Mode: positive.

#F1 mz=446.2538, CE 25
mz = 107.0858 | h = 20
mz = 119.0859 | h = 999 | assignment = C9H11+
mz = 129.0552 | h = 44 | assignment = C6H9O3+
mz = 135.0807 | h = 299 | assignment = C9H11O+
mz = 147.0653 | h = 34
mz = 281.1372 | h = 40
mz = 284.2961 | h = 38
mz = 288.7567 | h = 21
mz = 415.2090 | h = 55
mz = 428.4098 | h = 23
mz = 444.4100 | h = 23
Annotation: C25H36NO6+; most likely C25H32O6 as [M+NH4]+. No structure assigned. Estimated probability 0.89. RT = 1.3 min.
Chance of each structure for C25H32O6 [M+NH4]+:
  Cc1ccc(C2OC(C(O)CO)C3OC(c4ccc(C)c(C)c4)OC(C)C3O2)cc1C 0.13
  Cc1ccc(C2OC3COC(c4ccc(C(C)C)cc4)OC3C(C(O)CO)O2)cc1C 0.09
  Cc1ccc(C2OCC3OC(c4ccc(C(C)C)cc4)OC(C(O)CO)C3O2)cc1C 0.05
  something else 0.73

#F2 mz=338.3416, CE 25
mz = 81.0706 | h = 155 | assignment = C6H9+
mz = 83.0862 | h = 288 | assignment = C6H11+
mz = 88.1127 | h = 376 | assignment = C5H14N+
mz = 95.0864 | h = 191 | assignment = C7H11+
mz = 97.1015 | h = 166 | assignment = C7H13+
mz = 106.0651 | h = 125
mz = 111.1171 | h = 159 | assignment = C8H15+
mz = 114.0917 | h = 147 | assignment = C6H12NO+
mz = 121.1016 | h = 183 | assignment = C9H13+
mz = 128.1068 | h = 154 | assignment = C7H14NO+
mz = 135.1178 | h = 182 | assignment = C10H15+
mz = 297.9505 | h = 156
mz = 303.3057 | h = 184 | assignment = C22H39+ loss of H2O + NH3
mz = 321.3145 | h = 447
mz = 338.3423 | h = 999 | assignment = C22H44NO+ (precursor)
Annotation: Composition C22H44NO+; not identified further. Class: Fatty Acyls. Estimated probability 1.00. RT = 1.3 min

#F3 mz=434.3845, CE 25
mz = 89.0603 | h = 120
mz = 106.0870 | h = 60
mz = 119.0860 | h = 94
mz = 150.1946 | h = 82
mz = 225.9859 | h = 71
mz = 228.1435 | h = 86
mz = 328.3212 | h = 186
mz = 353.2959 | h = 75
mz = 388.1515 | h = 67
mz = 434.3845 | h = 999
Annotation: Composition C24H52NO5+; not identified further. A better scan would help confirm this. RT = 1.3 min

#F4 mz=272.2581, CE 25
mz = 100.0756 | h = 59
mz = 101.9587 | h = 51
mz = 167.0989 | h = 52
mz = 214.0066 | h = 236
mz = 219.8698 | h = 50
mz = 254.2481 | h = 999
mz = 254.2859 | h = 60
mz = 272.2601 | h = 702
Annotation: Ion formula probably C16H34NO2+. The spectrum may be mixed. RT = 1.3 min

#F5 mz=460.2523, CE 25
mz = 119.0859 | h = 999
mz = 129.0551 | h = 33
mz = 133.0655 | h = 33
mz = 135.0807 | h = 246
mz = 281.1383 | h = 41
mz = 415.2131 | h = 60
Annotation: Formula candidates: C20H39NNaO9+, score 0.54. If right, neutral C20H39NO9, [M+Na]+. Under C20H39NNaO9+: peaks explained: 281.1383 C13H22NaO5+, 135.0807 C9H11O+, 119.0859 C9H11+. The spectrum may be mixed. RT = 1.4 min

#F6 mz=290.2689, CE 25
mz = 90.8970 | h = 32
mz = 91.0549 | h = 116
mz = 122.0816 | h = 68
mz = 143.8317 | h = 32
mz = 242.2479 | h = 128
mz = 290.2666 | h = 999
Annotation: Low-mass fragments fit 122.0816 C4H12NO3+. RT = 1.4 min

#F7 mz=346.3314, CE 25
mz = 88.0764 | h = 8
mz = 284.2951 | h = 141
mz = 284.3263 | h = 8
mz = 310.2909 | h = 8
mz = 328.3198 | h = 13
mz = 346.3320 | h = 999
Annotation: Composition C20H44NO3+; not identified further. RT = 1.4 min

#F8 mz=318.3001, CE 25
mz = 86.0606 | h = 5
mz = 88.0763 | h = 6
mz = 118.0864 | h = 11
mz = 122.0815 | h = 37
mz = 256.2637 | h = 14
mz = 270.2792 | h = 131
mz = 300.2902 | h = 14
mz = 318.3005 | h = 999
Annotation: Composition C18H40NO3+; not identified further. RT = 1.4 min

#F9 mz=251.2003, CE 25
mz = 81.0705 | h = 189 | assignment = C6H9+ loss of C10H18O2
mz = 83.0863 | h = 90 | assignment = C6H11+ loss of C10H16O2
mz = 93.0705 | h = 96 | assignment = C7H9+ loss of C9H18O2
mz = 95.0860 | h = 196 | assignment = C7H11+ loss of C9H16O2
mz = 97.0654 | h = 126 | assignment = C6H9O+ loss of C10H18O
mz = 99.0809 | h = 102 | assignment = C6H11O+ loss of C10H16O
mz = 107.0861 | h = 213 | assignment = C8H11+ loss of C8H16O2
mz = 109.1012 | h = 80 | assignment = C8H13+ loss of C8H14O2
mz = 113.0963 | h = 137 | assignment = C7H13O+ loss of C9H14O
mz = 119.0856 | h = 80 | assignment = C9H11+ loss of C7H16O2
mz = 121.1014 | h = 199 | assignment = C9H13+ loss of C7H14O2
mz = 123.1167 | h = 135 | assignment = C9H15+ loss of C7H12O2
mz = 125.9651 | h = 84
mz = 126.8488 | h = 100
mz = 131.0856 | h = 99 | assignment = C10H11+ loss of C6H16O2
mz = 133.1013 | h = 244 | assignment = C10H13+ loss of C6H14O2
mz = 135.0800 | h = 149
mz = 135.1168 | h = 97 | assignment = C10H15+ loss of C6H12O2
mz = 155.1433 | h = 80 | assignment = C10H19O+ loss of C6H8O
mz = 167.1428 | h = 154
mz = 215.1798 | h = 327 | assignment = C16H23+ loss of 2 H2O
mz = 223.9768 | h = 169
mz = 233.1904 | h = 298 | assignment = C16H25O+ loss of H2O
mz = 241.9874 | h = 625
mz = 251.2009 | h = 999 | assignment = C16H27O2+ (precursor)
Annotation: Composition C16H27O2+; not identified further. Estimated probability 0.91. RT = 1.4 min

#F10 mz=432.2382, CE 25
mz = 84.9032 | h = 74
mz = 119.0860 | h = 999 | assignment = C9H11+
mz = 135.0808 | h = 309 | assignment = C9H11O+
mz = 205.1207 | h = 75
mz = 392.9745 | h = 67
Annotation: Ion formula probably C24H34NO6+. Estimated probability 0.88. RT = 1.4 min

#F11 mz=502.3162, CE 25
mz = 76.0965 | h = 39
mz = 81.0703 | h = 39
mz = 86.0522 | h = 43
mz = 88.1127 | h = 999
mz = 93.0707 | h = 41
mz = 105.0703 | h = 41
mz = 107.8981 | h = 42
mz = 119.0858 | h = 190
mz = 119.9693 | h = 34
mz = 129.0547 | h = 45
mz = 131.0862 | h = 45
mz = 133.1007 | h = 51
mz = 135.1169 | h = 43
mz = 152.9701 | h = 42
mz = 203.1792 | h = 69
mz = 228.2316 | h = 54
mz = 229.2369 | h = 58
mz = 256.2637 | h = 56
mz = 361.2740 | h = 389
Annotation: Low-mass fragments fit 119.0858 C9H11+, 88.1127 C5H14N+. RT = 1.4 min

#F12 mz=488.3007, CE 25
mz = 90.1202 | h = 134
mz = 90.1259 | h = 142
mz = 119.0860 | h = 999 | assignment = C9H11+
mz = 128.0818 | h = 131
mz = 135.0808 | h = 227 | assignment = C9H11O+
mz = 195.8443 | h = 140
mz = 312.0731 | h = 133
mz = 332.3582 | h = 161
Annotation: Ion formula probably C28H42NO6+. A better scan would help confirm this. Estimated probability 0.71. RT = 1.4 min

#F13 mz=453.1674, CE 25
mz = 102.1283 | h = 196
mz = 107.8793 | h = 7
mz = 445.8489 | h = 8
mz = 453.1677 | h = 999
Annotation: Ion formula probably C24H30KO6+. This ion alone may not settle the call. RT = 1.5 min

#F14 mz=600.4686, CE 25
mz = 85.1018 | h = 261 | assignment = C6H13+
mz = 89.0604 | h = 999 | assignment = C4H9O2+
mz = 107.9218 | h = 63
mz = 111.1177 | h = 98 | assignment = C8H15+
mz = 117.0914 | h = 75 | assignment = C6H13O2+
mz = 133.0861 | h = 821 | assignment = C6H13O3+
mz = 152.0243 | h = 63
mz = 177.1123 | h = 300 | assignment = C8H17O4+
mz = 554.3531 | h = 106
Annotation: Likely Polidocanol, CCCCCCCCCCCCOCCOCCOCCOCCOCCOCCOCCOCCOCCO or a close isomer (C30H62O10, [M+NH4]+). Class: Organooxygen compounds. Estimated probability 0.83. RT = 1.5 min.
Chance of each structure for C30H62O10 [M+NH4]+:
  Polidocanol, CCCCCCCCCCCCOCCOCCOCCOCCOCCOCCOCCOCCOCCO 0.83
  something else 0.17

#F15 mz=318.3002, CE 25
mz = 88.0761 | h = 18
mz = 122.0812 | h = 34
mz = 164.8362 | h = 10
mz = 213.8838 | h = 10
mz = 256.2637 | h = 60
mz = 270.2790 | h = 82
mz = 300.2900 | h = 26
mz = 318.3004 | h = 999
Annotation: Composition C18H40NO3+; not identified further. RT = 1.5 min

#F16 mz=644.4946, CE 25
mz = 85.1018 | h = 297 | assignment = C6H13+
mz = 87.0449 | h = 127 | assignment = C4H7O2+
mz = 89.0604 | h = 999 | assignment = C4H9O2+
mz = 99.1175 | h = 92 | assignment = C7H15+
mz = 117.0913 | h = 148 | assignment = C6H13O2+
mz = 131.0696 | h = 70
mz = 133.0862 | h = 867 | assignment = C6H13O3+
mz = 177.1119 | h = 334
mz = 301.2754 | h = 104 | assignment = C18H37O3+
mz = 318.1053 | h = 76
Annotation: Tentatively CCCCCCCCCCCCOCCOCCOCCOCCOCCOCCOCCOCCOCCOCCO or a related isomer (C32H66O11, [M+NH4]+). Class: Organooxygen compounds. Estimated probability 0.66. RT = 1.5 min.
Chance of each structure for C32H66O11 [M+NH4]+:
  CCCCCCCCCCCCOCCOCCOCCOCCOCCOCCOCCOCCOCCOCCO 0.66
  CC(C)CC(C)CC(CC(C)C)OCCOCCOCCOCCOCCOCCOCCOCCOCCOCCO 0.03
  something else 0.31

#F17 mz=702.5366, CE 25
mz = 85.1019 | h = 307 | assignment = C6H13+
mz = 87.0448 | h = 82 | assignment = C4H7O2+
mz = 89.0604 | h = 999 | assignment = C4H9O2+
mz = 117.0915 | h = 149 | assignment = C6H13O2+
mz = 125.1326 | h = 79 | assignment = C9H17+
mz = 133.0861 | h = 935 | assignment = C6H13O3+
mz = 177.1121 | h = 263 | assignment = C8H17O4+
mz = 399.7959 | h = 62
Annotation: C35H76NO12+; most likely C35H72O12 as [M+NH4]+. No structure assigned. Estimated probability 0.79. RT = 1.5 min.
Chance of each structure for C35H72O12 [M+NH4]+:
  CCCCCCCCCCCCCOCCOCCOCCOCCOCCOCCOCCOCCOCCOCCOCCO 0.47
  CC(C)CCCCCCCCCCOCCOCCOCCOCCOCCOCCOCCOCCOCCOCCOCCO 0.04
  something else 0.49

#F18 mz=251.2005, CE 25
mz = 81.0705 | h = 160 | assignment = C6H9+ loss of C10H18O2
mz = 83.0862 | h = 149 | assignment = C6H11+ loss of C10H16O2
mz = 85.0656 | h = 126 | assignment = C5H9O+ loss of C11H18O
mz = 91.0547 | h = 99 | assignment = C7H7+ loss of C9H20O2
mz = 93.0703 | h = 133 | assignment = C7H9+ loss of C9H18O2
mz = 95.0862 | h = 234 | assignment = C7H11+ loss of C9H16O2
mz = 97.0652 | h = 218 | assignment = C6H9O+ loss of C10H18O
mz = 107.0859 | h = 157 | assignment = C8H11+ loss of C8H16O2
mz = 109.1016 | h = 104 | assignment = C8H13+ loss of C8H14O2
mz = 113.0963 | h = 164 | assignment = C7H13O+ loss of C9H14O
mz = 119.0859 | h = 135 | assignment = C9H11+ loss of C7H16O2
mz = 121.1016 | h = 237 | assignment = C9H13+ loss of C7H14O2
mz = 127.1118 | h = 146 | assignment = C8H15O+ loss of C8H12O
mz = 133.1018 | h = 146 | assignment = C10H13+ loss of C6H14O2
mz = 135.0806 | h = 160 | assignment = C9H11O+ loss of C7H16O
mz = 141.1282 | h = 115 | assignment = C9H17O+ loss of C7H10O
mz = 145.1851 | h = 88
mz = 147.1173 | h = 143 | assignment = C11H15+ loss of C5H12O2
mz = 149.0962 | h = 115 | assignment = C10H13O+ loss of C6H14O
mz = 149.1326 | h = 226 | assignment = C11H17+ loss of C5H10O2
mz = 153.1270 | h = 88
mz = 167.1436 | h = 106 | assignment = C11H19O+ loss of C5H8O
mz = 215.1795 | h = 267
mz = 223.9772 | h = 331
mz = 232.2411 | h = 98
mz = 233.1898 | h = 384
mz = 241.9871 | h = 626
mz = 251.2007 | h = 999 | assignment = C16H27O2+ (precursor)
Annotation: Composition C16H27O2+; not identified further. Estimated probability 0.91. RT = 1.6 min

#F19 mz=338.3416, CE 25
mz = 83.0860 | h = 231 | assignment = C6H11+
mz = 88.1127 | h = 999 | assignment = C5H14N+
mz = 97.1013 | h = 187 | assignment = C7H13+
mz = 109.1014 | h = 125 | assignment = C8H13+
mz = 114.0922 | h = 166 | assignment = C6H12NO+
mz = 123.1172 | h = 177 | assignment = C9H15+
mz = 170.8866 | h = 109
mz = 248.2361 | h = 117
mz = 259.2765 | h = 117
mz = 283.1463 | h = 139
mz = 303.3044 | h = 252
mz = 321.3141 | h = 286
mz = 338.3416 | h = 946 | assignment = C22H44NO+ (precursor)
Annotation: Likely the lipid FA 22:1 amide (C22H43NO, [M+H]+). Estimated probability 0.79. RT = 1.6 min

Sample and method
Organism or sample type: Homo sapiens
Instrument: Thermo Q Exactive Orbitrap
This injection: blank injection
Method: positive ion mode
Strain: RCC4
Extract: methanol-chloroform lipid extraction
Genotype: control shRNA (shNC)
Medium: DMEM with 10% fetal bovine serum
Material: renal cancer cells
Title: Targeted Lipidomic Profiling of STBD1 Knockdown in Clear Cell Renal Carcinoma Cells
